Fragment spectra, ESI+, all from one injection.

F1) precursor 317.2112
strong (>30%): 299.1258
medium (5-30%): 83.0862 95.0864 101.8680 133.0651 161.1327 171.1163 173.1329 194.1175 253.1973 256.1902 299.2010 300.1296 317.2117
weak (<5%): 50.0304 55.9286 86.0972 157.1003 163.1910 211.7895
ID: Likely formula C20H28O3 ([M+H]+, ion C20H29O3+). Much of the strong signal is not assigned to this ion. RT 3.2 min.

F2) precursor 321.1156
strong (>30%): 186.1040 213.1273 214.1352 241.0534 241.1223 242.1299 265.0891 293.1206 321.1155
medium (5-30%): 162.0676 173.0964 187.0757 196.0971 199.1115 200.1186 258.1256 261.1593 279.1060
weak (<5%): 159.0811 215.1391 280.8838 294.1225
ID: Losses from the precursor: CO to 293.1206. Formula candidates: C17H21O4S+ 0.78. Under C17H21O4S+: fragments: 293.1206 C16H21O3S+, 279.1060 C15H19O3S+, 265.0891 C14H17O3S+, 241.1223 C16H17O2+, 241.0534 C11H13O4S+, 213.1273 C15H17O+, 199.1115 C14H15O+, 187.0757 C12H11O2+, 173.0964 C12H13O+, 159.0811 C11H11O+. RT 3.2 min.

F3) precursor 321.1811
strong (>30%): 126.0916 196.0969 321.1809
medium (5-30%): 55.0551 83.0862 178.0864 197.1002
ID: Tentative composition C17H25N2O4+. Estimated probability 0.81. RT 3.1 min.
Annotated peaks: 55.0551 = C4H7+; 83.0862 = C6H11+; 126.0916 = C7H12NO+; 178.0864 = C10H12NO2+; 196.0969 = C10H14NO3+; 321.1809 = C17H25N2O4+ precursor

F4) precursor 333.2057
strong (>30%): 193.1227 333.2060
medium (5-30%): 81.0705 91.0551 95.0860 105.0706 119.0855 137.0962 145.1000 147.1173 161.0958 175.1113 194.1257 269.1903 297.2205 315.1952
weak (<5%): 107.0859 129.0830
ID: [M+H]+ of C20H28O4; a weak lead is Marrubiin, CC1CC2OC(=O)C3(C)CCCC(C)(C23)C1(O)CCc1ccoc1 or something close to it. Estimated probability 0.52. RT 3.2 min.
Annotated peaks: 81.0705 = C6H9+; 91.0551 = C7H7+; 95.0860 = C7H11+; 105.0706 = C8H9+; 107.0859 = C8H11+; 119.0855 = C9H11+; 137.0962 = C9H13O+; 147.1173 = C11H15+; 161.0958 = C11H13O+; 175.1113 = C12H15O+; 193.1227 = C12H17O2+; 269.1903 = C19H25O+ (loss of CH2O2 + H2O); 315.1952 = C20H27O3+ (loss of H2O); 333.2060 = C20H29O4+ precursor
Structure candidates for C20H28O4 [M+H]+, most likely first: Marrubiin, CC1CC2OC(=O)C3(C)CCCC(C)(C23)C1(O)CCc1ccoc1: 47%; CC1CCC2C3(C)CCCC2(OC3=O)C1(C)CCC1=CC(=O)OC1: 23%; CC(=CC1CC(C)=CC(=O)O1)CCCC(C)C1=CC(=O)C(C)(C)O1: 4%; not listed: 26%

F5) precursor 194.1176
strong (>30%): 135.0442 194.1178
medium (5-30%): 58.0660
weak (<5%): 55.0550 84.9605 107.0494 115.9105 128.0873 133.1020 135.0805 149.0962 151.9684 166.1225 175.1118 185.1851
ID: [M]+ of C11H16NO2; best candidate, uncertain: (4-carboxyphenyl)methyl-trimethylazanium, C[N+](C)(C)Cc1ccc(C(=O)O)cc1. Estimated probability 0.56. RT 3.2 min.
Annotated peaks: 58.0660 = C3H8N+; 107.0494 = C7H7O+ (loss of C4H9NO); 133.1020 = C10H13+ (loss of CH3NO2); 135.0442 = C8H7O2+ (loss of C3H9N); 135.0805 = C9H11O+ (loss of C2H5NO); 149.0962 = C10H13O+ (loss of CH3NO); 194.1178 = C11H16NO2+ precursor
Structure candidates for C11H16NO2 [M]+, most likely first: (4-carboxyphenyl)methyl-trimethylazanium, C[N+](C)(C)Cc1ccc(C(=O)O)cc1: 56%; (3-carboxyphenyl)methyl-trimethylazanium, C[N+](C)(C)Cc1cccc(C(=O)O)c1: 6%; not listed: 38%

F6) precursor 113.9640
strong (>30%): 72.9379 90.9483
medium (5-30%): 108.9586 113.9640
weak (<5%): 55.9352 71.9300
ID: Reads as iron adduct ion (FeC2H4NO+). Estimated probability 0.97. RT 3.2 min.

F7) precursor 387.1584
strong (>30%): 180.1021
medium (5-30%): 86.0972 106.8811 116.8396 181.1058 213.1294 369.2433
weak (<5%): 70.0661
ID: Tentative composition C17H27N2O6S+. This scan alone may not settle the call. Estimated probability 0.80. RT 3.3 min.
Annotated peaks: 70.0661 = C4H8N+; 86.0972 = C5H12N+; 180.1021 = C10H14NO2+

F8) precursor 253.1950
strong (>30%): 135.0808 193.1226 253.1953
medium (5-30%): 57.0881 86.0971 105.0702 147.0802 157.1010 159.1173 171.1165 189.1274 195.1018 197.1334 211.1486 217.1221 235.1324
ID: Ion formula C19H25+; adduct and structure open. This scan alone may not settle the call. Much of the strong signal is not assigned to this ion. RT 3.2 min.

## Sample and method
Organism or sample type: Rattus norvegicus
Acquired on: Q Exactive
Study design: Male Sprague Dawley rats were fed a control diet or a prebiotic diet (galactooligosaccharides and polydextrose) and fecal and plasma metabolomes were profiled by untargeted LC-MS/MS. Some animals were also subjected to sleep deprivation or social defeat stress. Samples were taken over several time points, alongside environmental samples, blanks and standards.
Strain: Sprague Dawley
Sleep: ad libitum
Material: feces
Time: time point 4
Latitude and longitude as deposited: 42.06 N, 87.67 W
Treatment: prebiotic diet (GOS and polydextrose)
Method: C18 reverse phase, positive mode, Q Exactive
Extract: methanol-water methanol-water (1:1)
Project: ONR Primary - Stool and Plasma
Keywords: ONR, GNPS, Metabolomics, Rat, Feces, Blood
